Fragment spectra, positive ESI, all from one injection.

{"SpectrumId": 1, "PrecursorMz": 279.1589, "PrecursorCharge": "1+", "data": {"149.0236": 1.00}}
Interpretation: C16H23O4+; most likely C16H22O4 as [M+H]+. No structure assigned. Likely class: Benzene and substituted derivatives. Retention time: 9.6 min.
Chance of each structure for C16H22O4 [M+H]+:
Dibutyl phthalate, CCCCOC(=O)c1ccccc1C(=O)OCCCC 30%
Diisobutyl phthalate, CC(C)COC(=O)c1ccccc1C(=O)OCC(C)C 5%
Octyl hydrogen phthalate, CCCCCCCCOC(=O)c1ccccc1C(=O)O 4%
none of these 61%
Fragment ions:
149.0236 C8H5O3+ (loss of C8H18O)

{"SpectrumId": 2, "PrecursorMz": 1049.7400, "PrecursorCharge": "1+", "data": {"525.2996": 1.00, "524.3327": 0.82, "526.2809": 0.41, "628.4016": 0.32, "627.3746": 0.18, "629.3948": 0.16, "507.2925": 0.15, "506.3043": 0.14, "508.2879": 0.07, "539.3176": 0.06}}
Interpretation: Ion formula C52H109N2O14P2+; adduct and structure open. The selected precursor is its M+2 isotope peak. Retention time: 9.2 min.

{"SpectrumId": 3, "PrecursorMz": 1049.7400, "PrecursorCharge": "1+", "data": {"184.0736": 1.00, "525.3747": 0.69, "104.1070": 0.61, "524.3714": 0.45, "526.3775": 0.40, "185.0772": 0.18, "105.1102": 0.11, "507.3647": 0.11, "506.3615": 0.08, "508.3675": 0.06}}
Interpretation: Ion formula C52H109N2O14P2+; adduct and structure open. The selected precursor is its M+2 isotope peak. Retention time: 9.2 min.

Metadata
Species: Homo sapiens
Instrument: LTQ Velos ETD
Sample: clinical group: undiagnosed disease network participant (proband or relative); material: blood plasma; method: LC-MS/MS lipidomics positive mode
Study: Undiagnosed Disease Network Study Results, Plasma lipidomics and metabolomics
